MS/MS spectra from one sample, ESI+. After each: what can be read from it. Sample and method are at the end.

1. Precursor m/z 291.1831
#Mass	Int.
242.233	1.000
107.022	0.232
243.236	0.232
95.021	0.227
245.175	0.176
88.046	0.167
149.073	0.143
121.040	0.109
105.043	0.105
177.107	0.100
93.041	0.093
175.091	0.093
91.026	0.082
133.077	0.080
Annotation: Formula: undetermined. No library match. Retention 255 s.

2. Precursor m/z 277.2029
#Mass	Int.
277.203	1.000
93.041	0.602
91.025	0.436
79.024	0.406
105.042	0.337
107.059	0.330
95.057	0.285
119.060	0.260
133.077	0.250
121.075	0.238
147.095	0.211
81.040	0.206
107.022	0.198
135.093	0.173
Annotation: By mass alone: 121.075 C7H9N2+, 119.060 C7H7N2+. Formula: undetermined. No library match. Retention 249 s.

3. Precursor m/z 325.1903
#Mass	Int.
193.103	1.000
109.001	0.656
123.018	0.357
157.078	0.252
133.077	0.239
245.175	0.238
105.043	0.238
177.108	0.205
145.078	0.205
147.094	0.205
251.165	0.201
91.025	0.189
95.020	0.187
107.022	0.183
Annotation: By mass alone: 123.018 C5H3N2O2+. Formula: undetermined. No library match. Retention 258 s.

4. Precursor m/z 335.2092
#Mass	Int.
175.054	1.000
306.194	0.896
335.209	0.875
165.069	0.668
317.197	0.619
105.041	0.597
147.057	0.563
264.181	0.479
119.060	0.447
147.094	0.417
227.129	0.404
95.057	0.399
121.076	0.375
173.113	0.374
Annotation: Precursor loses H2O to 317.197. By mass alone: 121.076 C7H9N2+, 119.060 C7H7N2+. Formula: undetermined. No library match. Retention 249 s.

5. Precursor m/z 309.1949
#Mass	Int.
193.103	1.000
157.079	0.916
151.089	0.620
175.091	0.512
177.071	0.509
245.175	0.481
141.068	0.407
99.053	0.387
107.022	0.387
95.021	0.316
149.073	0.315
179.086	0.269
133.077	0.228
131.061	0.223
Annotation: Formula: undetermined. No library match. Retention 256 s.

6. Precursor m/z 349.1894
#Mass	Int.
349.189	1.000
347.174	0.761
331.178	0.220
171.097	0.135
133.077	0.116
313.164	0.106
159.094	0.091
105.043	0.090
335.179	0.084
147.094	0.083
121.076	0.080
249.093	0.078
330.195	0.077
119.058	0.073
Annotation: Precursor loses H2O to 331.178. By mass alone: 121.076 C7H9N2+. Formula: undetermined. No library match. Retention 255 s.

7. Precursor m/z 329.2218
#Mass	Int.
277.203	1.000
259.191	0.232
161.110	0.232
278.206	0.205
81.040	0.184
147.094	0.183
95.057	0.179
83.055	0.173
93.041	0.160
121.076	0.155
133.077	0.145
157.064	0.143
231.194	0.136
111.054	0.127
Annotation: By mass alone: 121.076 C7H9N2+. Tentative formulas, best first: C20H29N2O2+ (score 0.10, explains 29%). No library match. Retention 262 s.

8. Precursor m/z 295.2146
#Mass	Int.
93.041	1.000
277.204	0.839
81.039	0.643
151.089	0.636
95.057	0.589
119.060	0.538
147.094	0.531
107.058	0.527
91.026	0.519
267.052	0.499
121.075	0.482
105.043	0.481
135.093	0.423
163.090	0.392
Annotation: Precursor loses H2O to 277.204. By mass alone: 121.075 C7H9N2+, 119.060 C7H7N2+. Formula: undetermined. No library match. Retention 250 s.

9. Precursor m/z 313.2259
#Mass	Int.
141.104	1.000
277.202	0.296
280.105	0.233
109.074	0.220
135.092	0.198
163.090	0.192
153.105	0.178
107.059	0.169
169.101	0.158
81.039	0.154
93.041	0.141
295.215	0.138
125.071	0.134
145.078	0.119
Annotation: Precursor loses H2O to 295.215. By mass alone: 169.101 C13H13+. Formula: undetermined. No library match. Retention 244 s.

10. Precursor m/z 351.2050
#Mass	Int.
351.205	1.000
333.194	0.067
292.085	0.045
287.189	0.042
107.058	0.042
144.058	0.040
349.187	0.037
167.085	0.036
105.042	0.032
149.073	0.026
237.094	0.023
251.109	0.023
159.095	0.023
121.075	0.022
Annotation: Precursor loses H2O to 333.194, CH2O2 + H2O to 287.189. By mass alone: 121.075 C7H9N2+. Formula: undetermined. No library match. Retention 250 s.

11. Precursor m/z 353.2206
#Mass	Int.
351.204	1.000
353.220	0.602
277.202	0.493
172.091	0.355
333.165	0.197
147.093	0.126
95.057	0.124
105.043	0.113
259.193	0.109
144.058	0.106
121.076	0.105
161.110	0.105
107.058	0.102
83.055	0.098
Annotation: Best ion formula, uncertain: C20H30N2NaO2+. This scan alone may not settle the call. Retention 248 s.

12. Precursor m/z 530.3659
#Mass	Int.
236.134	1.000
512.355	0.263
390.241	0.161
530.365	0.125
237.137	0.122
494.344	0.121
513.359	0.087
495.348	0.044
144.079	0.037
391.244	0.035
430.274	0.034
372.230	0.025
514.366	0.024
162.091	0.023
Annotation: Precursor loses H2O to 512.355, 2 H2O to 494.344. Formula: undetermined. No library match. Retention 237 s.

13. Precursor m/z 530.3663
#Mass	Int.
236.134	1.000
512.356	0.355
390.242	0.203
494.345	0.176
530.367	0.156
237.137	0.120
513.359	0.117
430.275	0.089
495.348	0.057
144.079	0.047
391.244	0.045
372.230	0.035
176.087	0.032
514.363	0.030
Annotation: Precursor loses H2O to 512.356, 2 H2O to 494.345. Formula: undetermined. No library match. Retention 240 s.

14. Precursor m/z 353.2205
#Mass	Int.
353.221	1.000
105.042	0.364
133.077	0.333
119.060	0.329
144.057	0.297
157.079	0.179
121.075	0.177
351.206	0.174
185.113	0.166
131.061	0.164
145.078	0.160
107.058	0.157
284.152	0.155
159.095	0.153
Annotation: Best ion formula, uncertain: C20H30N2NaO2+. This scan alone may not settle the call. Retention 231 s.

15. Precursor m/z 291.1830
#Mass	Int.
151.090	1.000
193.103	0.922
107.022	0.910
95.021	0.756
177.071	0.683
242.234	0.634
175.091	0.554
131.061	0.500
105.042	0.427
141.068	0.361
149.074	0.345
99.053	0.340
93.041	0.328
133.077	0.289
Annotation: Formula: undetermined. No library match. Retention 253 s.

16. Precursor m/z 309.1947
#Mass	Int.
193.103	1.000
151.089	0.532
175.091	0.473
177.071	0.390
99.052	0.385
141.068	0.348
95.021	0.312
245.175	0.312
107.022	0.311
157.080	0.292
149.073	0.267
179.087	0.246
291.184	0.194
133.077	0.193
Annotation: Precursor loses H2O to 291.184. Formula: undetermined. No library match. Retention 254 s.

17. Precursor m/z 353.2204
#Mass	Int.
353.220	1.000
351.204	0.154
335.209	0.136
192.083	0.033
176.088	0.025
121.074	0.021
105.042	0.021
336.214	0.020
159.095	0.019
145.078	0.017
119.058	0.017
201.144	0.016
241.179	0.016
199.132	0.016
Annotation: Best ion formula, uncertain: C20H30N2NaO2+. This scan alone may not settle the call. Retention 244 s.

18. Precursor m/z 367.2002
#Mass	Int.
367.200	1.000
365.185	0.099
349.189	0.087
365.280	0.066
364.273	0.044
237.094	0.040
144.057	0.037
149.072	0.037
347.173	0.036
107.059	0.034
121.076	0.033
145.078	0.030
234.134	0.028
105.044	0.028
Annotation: Precursor loses H2O to 349.189. By mass alone: 121.076 C7H9N2+, 107.059 C6H7N2+. Formula: undetermined. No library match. Retention 233 s.

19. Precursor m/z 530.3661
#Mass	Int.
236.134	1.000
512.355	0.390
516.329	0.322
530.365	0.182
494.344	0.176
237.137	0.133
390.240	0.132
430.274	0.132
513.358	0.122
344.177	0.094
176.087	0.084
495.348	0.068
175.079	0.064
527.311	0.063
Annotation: Precursor loses H2O to 512.355, 2 H2O to 494.344. Formula: undetermined. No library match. Retention 242 s.

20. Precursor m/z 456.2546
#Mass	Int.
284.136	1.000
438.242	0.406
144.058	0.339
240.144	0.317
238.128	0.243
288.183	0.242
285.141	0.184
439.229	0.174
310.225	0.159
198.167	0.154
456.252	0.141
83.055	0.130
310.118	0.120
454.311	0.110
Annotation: Precursor loses H2O to 438.242. Formula: undetermined. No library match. Retention 251 s.

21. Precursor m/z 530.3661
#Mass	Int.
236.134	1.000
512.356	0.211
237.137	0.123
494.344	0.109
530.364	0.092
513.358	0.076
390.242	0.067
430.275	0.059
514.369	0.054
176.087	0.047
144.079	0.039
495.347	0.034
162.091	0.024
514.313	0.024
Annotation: Precursor loses H2O to 512.356, 2 H2O to 494.344. Formula: undetermined. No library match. Retention 239 s.

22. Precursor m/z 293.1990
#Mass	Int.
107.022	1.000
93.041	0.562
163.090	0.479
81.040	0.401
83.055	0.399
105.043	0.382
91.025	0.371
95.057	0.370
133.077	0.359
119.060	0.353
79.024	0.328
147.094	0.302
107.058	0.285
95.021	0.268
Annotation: By mass alone: 119.060 C7H7N2+. Formula: undetermined. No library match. Retention 264 s.

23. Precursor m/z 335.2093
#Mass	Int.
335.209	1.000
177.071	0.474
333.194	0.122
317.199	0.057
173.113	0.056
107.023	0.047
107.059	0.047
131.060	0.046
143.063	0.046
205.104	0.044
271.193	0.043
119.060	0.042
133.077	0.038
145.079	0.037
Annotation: Precursor loses H2O to 317.199. By mass alone: 131.060 C8H7N2+, 119.060 C7H7N2+. Tentative formulas, best first: C17H27N4O3+ (score 0.09, explains 38%). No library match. Retention 264 s.

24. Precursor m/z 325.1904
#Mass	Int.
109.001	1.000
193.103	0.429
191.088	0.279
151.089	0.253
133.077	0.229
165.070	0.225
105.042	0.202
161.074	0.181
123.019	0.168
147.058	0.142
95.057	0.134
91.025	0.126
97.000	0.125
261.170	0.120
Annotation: By mass alone: 123.019 C5H3N2O2+. Formula: undetermined. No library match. Retention 256 s.

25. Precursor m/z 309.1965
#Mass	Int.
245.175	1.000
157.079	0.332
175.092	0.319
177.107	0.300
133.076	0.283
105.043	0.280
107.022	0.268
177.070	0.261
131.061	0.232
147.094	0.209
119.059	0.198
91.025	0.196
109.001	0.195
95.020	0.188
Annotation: By mass alone: 133.076 C8H9N2+. Formula: undetermined. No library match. Retention 259 s.

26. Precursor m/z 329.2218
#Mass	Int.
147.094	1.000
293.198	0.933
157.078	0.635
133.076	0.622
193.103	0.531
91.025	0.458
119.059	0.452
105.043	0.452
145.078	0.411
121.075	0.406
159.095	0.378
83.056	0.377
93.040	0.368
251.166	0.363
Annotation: By mass alone: 133.076 C8H9N2+, 121.075 C7H9N2+. Formula: undetermined. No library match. Retention 258 s.

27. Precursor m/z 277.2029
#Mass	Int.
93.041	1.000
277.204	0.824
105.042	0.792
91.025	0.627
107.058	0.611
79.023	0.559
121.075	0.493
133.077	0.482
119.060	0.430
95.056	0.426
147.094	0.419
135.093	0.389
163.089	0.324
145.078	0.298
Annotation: By mass alone: 119.060 C7H7N2+. Formula: undetermined. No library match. Retention 251 s.

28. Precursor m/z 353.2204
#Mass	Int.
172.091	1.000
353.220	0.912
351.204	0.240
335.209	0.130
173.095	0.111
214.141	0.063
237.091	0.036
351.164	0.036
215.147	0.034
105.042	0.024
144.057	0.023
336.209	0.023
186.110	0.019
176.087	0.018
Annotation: Best ion formula, uncertain: C20H30N2NaO2+. This scan alone may not settle the call. Retention 245 s.

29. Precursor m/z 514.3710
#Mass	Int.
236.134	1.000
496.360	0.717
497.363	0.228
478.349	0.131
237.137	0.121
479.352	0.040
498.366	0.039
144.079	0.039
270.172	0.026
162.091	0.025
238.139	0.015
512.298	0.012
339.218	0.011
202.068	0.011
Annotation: Precursor loses H2O to 496.360, 2 H2O to 478.349. Formula: undetermined. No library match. Retention 257 s.

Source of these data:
Species: Cortinarius anomalovelatus
Acquired on: impact HD
Setting: wild collected, mushroom festival, rural
Material: mushroom fruiting body tissue
Extract: methanol
Title: Mount Pisgah Mushrooms 2019 Samples
MassIVE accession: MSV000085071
